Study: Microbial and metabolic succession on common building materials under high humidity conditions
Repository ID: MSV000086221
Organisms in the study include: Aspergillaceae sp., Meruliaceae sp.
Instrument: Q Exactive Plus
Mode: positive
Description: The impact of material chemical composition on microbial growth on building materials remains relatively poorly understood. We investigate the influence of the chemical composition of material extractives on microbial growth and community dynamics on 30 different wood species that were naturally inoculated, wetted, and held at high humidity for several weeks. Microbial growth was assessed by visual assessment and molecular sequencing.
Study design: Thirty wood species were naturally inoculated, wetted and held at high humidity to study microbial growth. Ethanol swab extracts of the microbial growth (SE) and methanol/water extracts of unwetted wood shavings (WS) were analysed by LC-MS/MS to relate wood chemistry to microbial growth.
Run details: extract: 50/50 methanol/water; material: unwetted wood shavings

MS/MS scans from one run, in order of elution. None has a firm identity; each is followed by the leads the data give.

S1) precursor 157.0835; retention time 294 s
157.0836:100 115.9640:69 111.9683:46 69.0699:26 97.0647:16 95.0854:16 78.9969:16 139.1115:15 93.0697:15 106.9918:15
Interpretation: Tentative composition C6H14NaO3+. A better scan would help confirm this. Some main peaks are unassigned, so the spectrum may be mixed.

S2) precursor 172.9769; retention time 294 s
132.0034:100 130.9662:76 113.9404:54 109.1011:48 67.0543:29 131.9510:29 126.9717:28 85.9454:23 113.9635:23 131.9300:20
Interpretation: Probably not a sample metabolite as such: iron adduct ion, FeC4H7NO3+. Estimated probability 0.96.

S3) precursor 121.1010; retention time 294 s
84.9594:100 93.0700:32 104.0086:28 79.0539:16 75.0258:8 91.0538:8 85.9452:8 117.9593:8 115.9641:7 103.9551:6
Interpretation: Tentative composition C9H13+. Possibly formed in the source. Some main peaks are unassigned, so the spectrum may be mixed.

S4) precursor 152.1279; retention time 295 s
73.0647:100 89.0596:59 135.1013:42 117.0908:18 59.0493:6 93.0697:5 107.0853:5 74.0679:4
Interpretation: Tentatively 2-(2-Ethoxyethoxy)ethanol, CCOCCOCCO (C6H14O3, [M+NH4]+). Class: Organooxygen compounds. Estimated probability 0.54.
Peak assignments: 59.0493 = C3H7O+ (C3H11NO2 lost) | 73.0647 = C4H9O+ (C2H9NO2 lost) | 89.0596 = C4H9O2+ (C2H9NO lost) | 117.0908 = C6H13O2+ (H2O + NH3 lost) | 135.1013 = C6H15O3+ (NH3 lost)
Possible structures for C6H14O3 [M+NH4]+ (probability): 2-(2-Ethoxyethoxy)ethanol, CCOCCOCCO 0.54 | other 0.46

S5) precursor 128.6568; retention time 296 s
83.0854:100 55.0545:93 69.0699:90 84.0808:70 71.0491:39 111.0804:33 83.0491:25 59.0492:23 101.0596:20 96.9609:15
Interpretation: Not annotated.

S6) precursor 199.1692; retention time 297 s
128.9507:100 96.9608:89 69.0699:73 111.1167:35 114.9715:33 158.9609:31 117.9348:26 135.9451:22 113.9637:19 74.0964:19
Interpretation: Likely formula C12H22O2 ([M+H]+, ion C12H23O2+).

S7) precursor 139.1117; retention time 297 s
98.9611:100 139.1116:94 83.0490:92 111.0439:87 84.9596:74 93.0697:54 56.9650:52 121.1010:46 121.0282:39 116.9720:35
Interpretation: Composition C9H15O+; not identified further. Estimated probability 0.98.
Peak assignments: 83.0490 = C5H7O+ (C4H8 lost) | 93.0697 = C7H9+ (C2H6O lost) | 121.1010 = C9H13+ (H2O lost) | 139.1116 = C9H15O+ (precursor)

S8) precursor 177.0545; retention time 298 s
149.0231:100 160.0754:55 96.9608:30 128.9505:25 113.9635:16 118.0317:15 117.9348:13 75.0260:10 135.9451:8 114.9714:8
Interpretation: Tentatively Monoethyl phthalate, CCOC(=O)c1ccccc1C(=O)O (C10H10O4, [M+H-H2O]+). Some main peaks are unassigned, so the spectrum may be mixed.

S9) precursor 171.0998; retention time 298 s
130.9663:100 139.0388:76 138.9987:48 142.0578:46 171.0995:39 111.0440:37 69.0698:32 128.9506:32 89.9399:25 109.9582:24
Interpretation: By mass alone: 111.0440 C6H7O2+, 69.0698 C5H9+.

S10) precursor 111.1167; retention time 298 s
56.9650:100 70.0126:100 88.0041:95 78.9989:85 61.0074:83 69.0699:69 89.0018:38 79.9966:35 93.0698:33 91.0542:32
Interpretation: Tentative composition C8H15+. Possibly formed in the source. Some main peaks are unassigned, so the spectrum may be mixed.

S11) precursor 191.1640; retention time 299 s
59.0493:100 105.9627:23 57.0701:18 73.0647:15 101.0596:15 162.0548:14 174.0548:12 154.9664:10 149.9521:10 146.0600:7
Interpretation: Likely formula C10H22O3 ([M+H]+, ion C10H23O3+). Estimated probability 0.80.
Peak assignments: 57.0701 = C4H9+ | 59.0493 = C3H7O+ | 73.0647 = C4H9O+ | 101.0596 = C5H9O2+ (C5H14O lost)
Possible structures for C10H22O3 [M+H]+ (probability): 1-(1-butoxypropan-2-yloxy)propan-2-ol, CCCCOCC(C)OCC(C)O 0.18 | 2-(2-butoxypropoxy)propan-1-ol, CCCCOC(C)COC(C)CO 0.05 | other 0.77

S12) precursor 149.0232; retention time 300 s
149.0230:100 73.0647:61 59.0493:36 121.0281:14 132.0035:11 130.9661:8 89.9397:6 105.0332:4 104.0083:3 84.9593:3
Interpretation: Tentative composition C8H5O3+. Another ion of the same compound would help confirm this.

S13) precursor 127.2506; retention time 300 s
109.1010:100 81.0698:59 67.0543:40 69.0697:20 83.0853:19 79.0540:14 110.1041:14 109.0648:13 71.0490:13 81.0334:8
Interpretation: Unassigned.

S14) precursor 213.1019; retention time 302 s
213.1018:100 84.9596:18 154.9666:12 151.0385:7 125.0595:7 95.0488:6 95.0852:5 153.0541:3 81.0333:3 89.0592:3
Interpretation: By mass alone: 95.0852 C7H11+.

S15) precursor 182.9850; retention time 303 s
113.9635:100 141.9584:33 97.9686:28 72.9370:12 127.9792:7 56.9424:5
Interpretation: Likely inorganic or metal-containing ion. Estimated probability 0.80.

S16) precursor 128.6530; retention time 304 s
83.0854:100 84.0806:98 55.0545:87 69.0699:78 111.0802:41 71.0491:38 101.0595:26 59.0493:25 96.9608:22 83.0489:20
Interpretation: No confident match or formula.

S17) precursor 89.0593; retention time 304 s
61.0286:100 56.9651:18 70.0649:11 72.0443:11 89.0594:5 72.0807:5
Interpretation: Neutral losses: C2H4 to 61.0286. By mass alone: 61.0286 C2H5O2+.

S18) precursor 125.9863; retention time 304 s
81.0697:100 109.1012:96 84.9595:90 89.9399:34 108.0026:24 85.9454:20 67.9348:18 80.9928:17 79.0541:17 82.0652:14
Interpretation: Unknown.

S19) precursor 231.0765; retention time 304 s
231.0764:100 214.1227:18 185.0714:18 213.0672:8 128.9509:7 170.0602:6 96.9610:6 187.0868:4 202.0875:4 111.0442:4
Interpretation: Composition C12H11N2O3+; not identified further. A better scan would help confirm this.

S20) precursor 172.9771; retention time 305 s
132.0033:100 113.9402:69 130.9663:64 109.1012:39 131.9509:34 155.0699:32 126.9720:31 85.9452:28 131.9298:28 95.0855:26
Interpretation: Probably not a sample metabolite as such: iron adduct ion, FeC4H7NO3+. Estimated probability 0.96.

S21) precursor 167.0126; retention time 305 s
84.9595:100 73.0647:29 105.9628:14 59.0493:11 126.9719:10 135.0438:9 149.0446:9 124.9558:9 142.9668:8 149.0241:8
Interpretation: By mass alone: 59.0493 C3H7O+.

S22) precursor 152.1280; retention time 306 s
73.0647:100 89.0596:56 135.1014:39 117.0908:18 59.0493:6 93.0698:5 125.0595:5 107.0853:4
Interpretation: Tentatively 2-(2-Ethoxyethoxy)ethanol, CCOCCOCCO (C6H14O3, [M+NH4]+). Class: Organooxygen compounds. Estimated probability 0.54.
Peak assignments: 59.0493 = C3H7O+ (C3H11NO2 lost) | 73.0647 = C4H9O+ (C2H9NO2 lost) | 89.0596 = C4H9O2+ (C2H9NO lost) | 117.0908 = C6H13O2+ (H2O + NH3 lost) | 135.1014 = C6H15O3+ (NH3 lost)
Possible structures for C6H14O3 [M+NH4]+ (probability): 2-(2-Ethoxyethoxy)ethanol, CCOCCOCCO 0.54 | other 0.46

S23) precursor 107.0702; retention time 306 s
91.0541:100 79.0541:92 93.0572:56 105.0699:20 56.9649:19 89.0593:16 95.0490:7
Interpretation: Composition C4H11O3+; not identified further. Some main peaks are unassigned, so the spectrum may be mixed.

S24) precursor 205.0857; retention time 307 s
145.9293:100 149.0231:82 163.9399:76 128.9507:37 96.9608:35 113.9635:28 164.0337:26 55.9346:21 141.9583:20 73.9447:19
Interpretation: Tentative composition C12H13O3+. Some main peaks are unassigned, so the spectrum may be mixed.

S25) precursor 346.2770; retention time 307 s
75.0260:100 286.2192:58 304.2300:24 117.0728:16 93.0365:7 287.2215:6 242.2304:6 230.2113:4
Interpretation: Neutral losses: C3H6 to 304.2300. Formula candidates: C19H40NO2S+, score 0.68. If right, neutral C19H39NO2S, [M+H]+. If C19H40NO2S+: fragment formulas: 304.2300 C16H34NO2S+, 286.2192 C16H32NOS+, 230.2113 C13H28NO2+, 117.0728 C6H13S+, 93.0365 C3H9OS+, 75.0260 C3H7S+.

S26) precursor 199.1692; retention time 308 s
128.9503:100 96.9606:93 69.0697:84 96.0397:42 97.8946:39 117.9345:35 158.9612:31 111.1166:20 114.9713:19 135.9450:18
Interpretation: Tentative composition C12H23O2+. Some main peaks are unassigned, so the spectrum may be mixed.

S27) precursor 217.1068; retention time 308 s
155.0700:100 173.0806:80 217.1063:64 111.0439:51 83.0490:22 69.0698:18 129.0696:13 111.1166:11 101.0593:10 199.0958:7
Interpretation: Tentatively Lactone G (AA-DEG), O=C1CCCCC(=O)OCCOCCO1 (C10H16O5, [M+H]+). Estimated probability 0.60.
Peak assignments: 69.0698 = C5H9+ | 83.0490 = C5H7O+ | 101.0593 = C5H9O2+ | 111.0439 = C6H7O2+ | 111.1166 = C8H15+ | 155.0700 = C8H11O3+ (C2H6O2 lost) | 173.0806 = C8H13O4+ (C2H4O lost) | 199.0958 = C10H15O4+ (H2O lost) | 217.1063 = C10H17O5+ (precursor)
Possible structures for C10H16O5 [M+H]+ (probability): Lactone G (AA-DEG), O=C1CCCCC(=O)OCCOCCO1 0.60 | other 0.40

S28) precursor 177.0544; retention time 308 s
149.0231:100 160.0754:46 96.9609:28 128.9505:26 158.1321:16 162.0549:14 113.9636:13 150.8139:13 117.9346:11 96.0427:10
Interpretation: [M+H-H2O]+ of C10H10O4; probably Monoethyl phthalate, CCOC(=O)c1ccccc1C(=O)O or a near isomer. Some main peaks are unassigned, so the spectrum may be mixed.

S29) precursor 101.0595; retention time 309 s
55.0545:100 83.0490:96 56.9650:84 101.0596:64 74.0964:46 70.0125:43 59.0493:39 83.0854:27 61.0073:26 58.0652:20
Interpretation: Composition C5H9O2+; not identified further. A better scan would help confirm this.

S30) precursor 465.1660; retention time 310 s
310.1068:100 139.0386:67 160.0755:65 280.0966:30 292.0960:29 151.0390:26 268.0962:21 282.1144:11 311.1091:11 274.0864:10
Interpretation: Tentative composition C25H25N2O7+. Estimated probability 0.82.
Peak assignments: 139.0386 = C7H7O3+ | 151.0390 = C8H7O3+ | 160.0755 = C10H10NO+ | 268.0962 = C16H14NO3+ | 274.0864 = C18H12NO2+ | 280.0966 = C17H14NO3+ | 282.1144 = C20H14N2+• | 292.0960 = C18H14NO3+ | 310.1068 = C18H16NO4+

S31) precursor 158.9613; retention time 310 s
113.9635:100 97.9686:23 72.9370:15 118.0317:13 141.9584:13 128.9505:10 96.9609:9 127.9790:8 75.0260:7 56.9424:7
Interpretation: Likely inorganic or metal-containing ion. Estimated probability 0.80.

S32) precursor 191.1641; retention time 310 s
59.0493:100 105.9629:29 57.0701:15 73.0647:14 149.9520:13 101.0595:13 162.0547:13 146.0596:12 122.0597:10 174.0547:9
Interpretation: Likely formula C10H22O3 ([M+H]+, ion C10H23O3+). Estimated probability 0.80.
Peak assignments: 57.0701 = C4H9+ | 59.0493 = C3H7O+ | 73.0647 = C4H9O+ | 101.0595 = C5H9O2+ (C5H14O lost)
Possible structures for C10H22O3 [M+H]+ (probability): 1-(1-butoxypropan-2-yloxy)propan-2-ol, CCCCOCC(C)OCC(C)O 0.18 | 2-(2-butoxypropoxy)propan-1-ol, CCCCOC(C)COC(C)CO 0.05 | other 0.77

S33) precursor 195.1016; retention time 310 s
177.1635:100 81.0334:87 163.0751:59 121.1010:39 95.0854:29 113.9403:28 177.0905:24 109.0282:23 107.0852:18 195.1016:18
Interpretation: Likely formula C11H14O3 ([M+H]+, ion C11H15O3+). Estimated probability 0.90.
Peak assignments: 81.0334 = C5H5O+ | 95.0854 = C7H11+ | 107.0852 = C8H11+ (C3H4O3 lost) | 109.0282 = C6H5O2+ (C5H10O lost) | 121.1010 = C9H13+ (C2H2O3 lost) | 163.0751 = C10H11O2+ (CH4O lost) | 177.0905 = C11H13O2+ (H2O lost) | 195.1016 = C11H15O3+ (precursor)

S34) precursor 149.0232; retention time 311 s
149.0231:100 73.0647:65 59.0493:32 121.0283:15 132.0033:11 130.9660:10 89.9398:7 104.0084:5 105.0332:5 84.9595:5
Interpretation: Tentative composition C8H5O3+. Another ion of the same compound would help confirm this.
